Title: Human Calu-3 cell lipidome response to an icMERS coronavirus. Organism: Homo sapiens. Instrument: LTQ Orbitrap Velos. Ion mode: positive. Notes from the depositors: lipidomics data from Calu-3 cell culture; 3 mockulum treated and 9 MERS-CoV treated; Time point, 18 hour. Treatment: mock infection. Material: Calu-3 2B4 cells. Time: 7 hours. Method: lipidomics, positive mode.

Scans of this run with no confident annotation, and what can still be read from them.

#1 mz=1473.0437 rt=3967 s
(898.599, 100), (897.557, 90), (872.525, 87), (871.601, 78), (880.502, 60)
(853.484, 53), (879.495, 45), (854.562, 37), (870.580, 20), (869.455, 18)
Ion formula probably C81H152NO17P2+. This scan alone may not settle the call. Much of the strong signal is not assigned to this ion.

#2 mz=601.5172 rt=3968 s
(95.085, 100) "C7H11+", (601.519, 99) "precursor", (109.101, 62) "C8H13+", (121.101, 47) "C9H13+", (135.117, 44) "C10H15+"
(123.117, 39) "C9H15+", (97.101, 28) "C7H13+", (265.252, 28) "C18H33O+", (149.132, 27) "C11H17+", (107.085, 25) "C8H11+"
Likely formula C39H70O5 ([M+H-H2O]+, ion C39H69O4+). Estimated probability 0.84.

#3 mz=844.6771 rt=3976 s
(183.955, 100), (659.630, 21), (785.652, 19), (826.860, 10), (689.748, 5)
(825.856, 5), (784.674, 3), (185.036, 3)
Ion formula probably C48H95NO8P+. This scan alone may not settle the call. Estimated probability 0.70.

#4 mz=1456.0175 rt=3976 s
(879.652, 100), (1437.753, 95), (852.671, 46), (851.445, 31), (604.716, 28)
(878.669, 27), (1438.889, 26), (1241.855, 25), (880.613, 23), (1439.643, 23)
Ion formula probably C81H149O17P2+. This ion alone may not settle the call. Much of the strong signal is not assigned to this ion.

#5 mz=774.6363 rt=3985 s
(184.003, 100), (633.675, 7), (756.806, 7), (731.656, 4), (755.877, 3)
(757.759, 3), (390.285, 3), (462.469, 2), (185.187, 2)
Ion formula probably C44H89NO7P+. This scan alone may not settle the call.

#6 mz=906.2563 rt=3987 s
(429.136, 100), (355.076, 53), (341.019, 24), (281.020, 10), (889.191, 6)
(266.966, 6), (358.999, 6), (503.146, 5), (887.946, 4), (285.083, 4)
Likely siloxane background ion. This scan alone may not settle the call. Estimated probability 0.93.

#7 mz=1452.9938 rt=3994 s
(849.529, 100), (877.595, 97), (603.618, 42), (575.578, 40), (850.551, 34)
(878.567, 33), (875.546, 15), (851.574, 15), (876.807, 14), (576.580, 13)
Ion formula probably C79H146NaO17P2+. The selected precursor is its M+1 isotope peak.

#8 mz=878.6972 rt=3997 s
(184.028, 100) "C8H9O3P+•", (819.787, 31), (604.740, 29), (818.774, 28), (737.853, 9)
(861.825, 6), (860.879, 5), (603.750, 5), (835.700, 5), (493.668, 3)
Ion formula probably C52H97NO7P+. Estimated probability 0.56.

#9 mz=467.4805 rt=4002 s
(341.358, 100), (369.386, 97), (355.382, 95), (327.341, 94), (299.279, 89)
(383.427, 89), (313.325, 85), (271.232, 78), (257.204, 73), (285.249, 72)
Ion formula probably C31H63O2+. This scan alone may not settle the call. Much of the strong signal is not assigned to this ion.

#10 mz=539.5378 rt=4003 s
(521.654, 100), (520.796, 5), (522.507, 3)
Likely inorganic or metal-containing ion. Estimated probability 0.65.

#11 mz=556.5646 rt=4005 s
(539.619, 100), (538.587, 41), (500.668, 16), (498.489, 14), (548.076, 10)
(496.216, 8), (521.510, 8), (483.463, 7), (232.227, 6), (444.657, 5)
Ion formula probably C35H74NO3+. Much of the strong signal is not assigned to this ion.

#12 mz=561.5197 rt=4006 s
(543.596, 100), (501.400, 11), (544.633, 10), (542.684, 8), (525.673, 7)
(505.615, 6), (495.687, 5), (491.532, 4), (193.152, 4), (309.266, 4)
Ion formula probably C35H70NaO3+. This ion alone may not settle the call.

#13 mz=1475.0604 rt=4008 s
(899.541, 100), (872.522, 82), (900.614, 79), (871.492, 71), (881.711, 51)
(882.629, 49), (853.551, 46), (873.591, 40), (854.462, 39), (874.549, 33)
Ion formula probably C81H152NO17P2+. The selected precursor is its M+2 isotope peak.

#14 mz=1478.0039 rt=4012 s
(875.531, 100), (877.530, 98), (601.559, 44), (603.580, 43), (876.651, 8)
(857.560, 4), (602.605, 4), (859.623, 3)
Ion formula probably C81H148NaO17P2+. This scan alone may not settle the call. Much of the strong signal is not assigned to this ion.

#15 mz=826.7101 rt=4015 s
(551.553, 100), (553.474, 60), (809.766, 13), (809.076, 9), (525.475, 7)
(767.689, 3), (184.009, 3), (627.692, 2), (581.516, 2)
The ion is C49H96NO8+. This scan alone may not settle the call.
